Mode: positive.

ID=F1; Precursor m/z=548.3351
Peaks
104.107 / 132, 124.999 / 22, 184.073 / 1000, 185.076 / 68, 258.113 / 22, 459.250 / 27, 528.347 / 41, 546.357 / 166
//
Ion formula probably C27H51NO8P+. RT = 7.1 min.
Fragment ions: 104.107 C5H14NO+; 184.073 C5H15NO4P+

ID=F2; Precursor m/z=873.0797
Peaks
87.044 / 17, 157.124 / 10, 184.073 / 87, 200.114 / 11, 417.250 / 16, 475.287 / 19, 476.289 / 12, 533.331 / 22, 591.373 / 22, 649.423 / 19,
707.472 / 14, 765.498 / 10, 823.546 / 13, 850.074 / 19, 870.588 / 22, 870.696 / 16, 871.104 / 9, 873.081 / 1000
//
Small ions: 157.124 C9H17O2+, 87.044 C4H7O2+. RT = 10.9 min

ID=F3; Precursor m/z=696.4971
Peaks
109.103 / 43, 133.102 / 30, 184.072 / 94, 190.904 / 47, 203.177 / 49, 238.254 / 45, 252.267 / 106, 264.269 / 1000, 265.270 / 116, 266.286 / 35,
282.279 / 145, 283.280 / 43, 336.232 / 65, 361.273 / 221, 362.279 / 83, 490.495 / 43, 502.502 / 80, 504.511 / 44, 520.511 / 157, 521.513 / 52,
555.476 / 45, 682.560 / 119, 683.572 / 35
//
Ion formula probably C39H71NO7P+. (p = 0.68). RT = 10.5 min.
Fragment ions: 184.072 C5H15NO4P+; 238.254 C16H32N+; 252.267 C17H34N+; 264.269 C18H34N+; 282.279 C18H36NO+; 361.273 C23H37O3+; 490.495 C33H64NO+; 502.502 C34H64NO+; 504.511 C34H66NO+; 520.511 C34H66NO2+; 555.476 C37H63O3+

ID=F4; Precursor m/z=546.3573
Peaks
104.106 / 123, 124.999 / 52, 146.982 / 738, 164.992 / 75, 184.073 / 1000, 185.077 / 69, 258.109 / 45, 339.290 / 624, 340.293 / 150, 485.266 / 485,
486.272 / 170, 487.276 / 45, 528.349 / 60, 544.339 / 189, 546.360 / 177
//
Likely formula C28H52NO7P ([M+H]+, ion C28H53NO7P+). (p = 0.84). RT = 7.1 min.
Fragment ions: 104.106 C5H14NO+; 124.999 C2H6O4P+; 184.073 C5H15NO4P+; 258.109 C8H21NO6P+; 339.290 C21H39O3+; 528.349 C28H51NO6P+ loss of H2O; 546.360 C28H53NO7P+ precursor

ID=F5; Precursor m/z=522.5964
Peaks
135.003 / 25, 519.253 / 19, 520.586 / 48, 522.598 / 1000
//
The ion is C36H76N+. This scan alone may not settle the call. RT = 12.7 min

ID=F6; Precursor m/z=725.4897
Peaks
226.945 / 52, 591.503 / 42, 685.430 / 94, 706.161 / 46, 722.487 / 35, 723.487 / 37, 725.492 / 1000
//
Ion formula probably C39H73NaO8P+. What was isolated is the M+2 isotope of that ion. RT = 12.6 min

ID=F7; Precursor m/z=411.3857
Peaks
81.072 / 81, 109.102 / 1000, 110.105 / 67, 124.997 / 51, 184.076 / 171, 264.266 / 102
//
Ion formula probably C26H51O3+. This scan alone may not settle the call. (p = 0.86). RT = 9.8 min.
Possible structures for C26H50O3 [M+H]+ (probability): 0.15 4-(oxolan-2-yl)butan-2-yl octadecanoate, CCCCCCCCCCCCCCCCCC(=O)OC(C)CCC1CCCO1; 0.06 6-(oxiran-2-yl)hexyl octadecanoate, CCCCCCCCCCCCCCCCCC(=O)OCCCCCCC1CO1; 0.05 octyl (Z,12R)-12-hydroxyoctadec-9-enoate, CCCCCCCCOC(=O)CCCCCCCC=CCC(O)CCCCCC; 0.74 none of these
Fragment ions: 109.102 C8H13+

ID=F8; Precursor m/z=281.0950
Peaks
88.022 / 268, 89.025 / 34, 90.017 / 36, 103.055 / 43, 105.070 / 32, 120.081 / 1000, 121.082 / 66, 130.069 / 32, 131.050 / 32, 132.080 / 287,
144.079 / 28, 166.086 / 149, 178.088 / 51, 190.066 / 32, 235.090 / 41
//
Likely 3-phenyl-2-(1,3-thiazolidine-4-carbonylamino)propanoic acid, O=C(O)C(Cc1ccccc1)NC(=O)C1CSCN1 or a close isomer (C13H16N2O3S, [M+H]+). (p = 0.72). RT = 3.2 min.
Possible structures for C13H16N2O3S [M+H]+ (probability): 0.72 3-phenyl-2-(1,3-thiazolidine-4-carbonylamino)propanoic acid, O=C(O)C(Cc1ccccc1)NC(=O)C1CSCN1; 0.28 none of these
Fragment ions: 88.022 C3H6NS+; 103.055 C8H7+; 120.081 C8H10N+; 132.080 C9H10N+; 166.086 C9H12NO2+; 178.088 C10H12NO2+; 235.090 C12H15N2OS+ loss of CH2O2

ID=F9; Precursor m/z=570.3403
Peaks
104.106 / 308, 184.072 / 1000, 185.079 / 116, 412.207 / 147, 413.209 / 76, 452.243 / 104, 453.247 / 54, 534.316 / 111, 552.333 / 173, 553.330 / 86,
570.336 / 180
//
Tentatively the lipid LPC 18:1;O3 (C26H52NO10P, [M+H]+). (p = 0.91). RT = 4.5 min.
Fragment ions: 104.106 C5H14NO+; 184.072 C5H15NO4P+; 185.079 C9H13O4+; 412.207 C17H35NO8P+; 452.243 C20H39NO8P+; 534.316 C26H49NO8P+ loss of 2 H2O; 552.333 C26H51NO9P+ loss of H2O; 570.336 C26H53NO10P+ precursor

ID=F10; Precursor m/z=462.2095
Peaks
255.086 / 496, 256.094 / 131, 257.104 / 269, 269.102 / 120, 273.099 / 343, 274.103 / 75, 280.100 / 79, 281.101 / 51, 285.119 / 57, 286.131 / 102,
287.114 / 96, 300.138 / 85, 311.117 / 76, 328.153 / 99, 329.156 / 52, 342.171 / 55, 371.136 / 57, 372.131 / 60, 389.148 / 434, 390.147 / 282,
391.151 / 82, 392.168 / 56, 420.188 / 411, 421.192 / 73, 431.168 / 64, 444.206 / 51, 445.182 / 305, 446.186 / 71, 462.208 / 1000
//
Mass differences fit NH3 to 445.182, CH5N to 431.168. RT = 2.9 min

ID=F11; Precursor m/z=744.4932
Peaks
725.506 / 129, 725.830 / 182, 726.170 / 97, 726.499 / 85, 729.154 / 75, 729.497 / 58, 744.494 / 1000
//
The ion is C41H72NNaO7P+. Another ion of the same compound would help confirm this. RT = 12.8 min

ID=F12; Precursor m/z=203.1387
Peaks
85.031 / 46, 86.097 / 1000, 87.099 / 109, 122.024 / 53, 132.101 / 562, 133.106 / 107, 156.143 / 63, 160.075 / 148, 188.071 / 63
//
Likely formula C9H18N2O3 ([M+H]+, ion C9H19N2O3+). Class: Carboxylic acids and derivatives. This scan alone may not settle the call. (p = 0.80). RT = 0.7 min.
Possible structures for C9H18N2O3 [M+H]+ (probability): 0.12 H-Beta-Ala-Leu-OH, CC(C)CC(NC(=O)CCN)C(=O)O; 0.10 Ala-Ile, CCC(C)C(NC(=O)C(C)N)C(=O)O; 0.09 Ala-Leu, CC(C)CC(NC(=O)C(C)N)C(=O)O; 0.69 none of these
Fragment ions: 86.097 C5H12N+; 132.101 C6H14NO2+ loss of C3H5NO

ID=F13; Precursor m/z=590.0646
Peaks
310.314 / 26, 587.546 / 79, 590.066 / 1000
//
Likely inorganic or metal-containing ion. This scan alone may not settle the call. (p = 0.75). RT = 10.7 min

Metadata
Source given for the study: food metagenome
Instrument: maXis
This injection: method: C18 reverse phase UHPLC, ESI positive, Bruker maXis impact HD; extract: ethanol-water (19:1); setting: solid material, frozen; material: Beef_steaks_and_meat_raw
Title: GFOP - Food - Beverage - Data set 1
Repository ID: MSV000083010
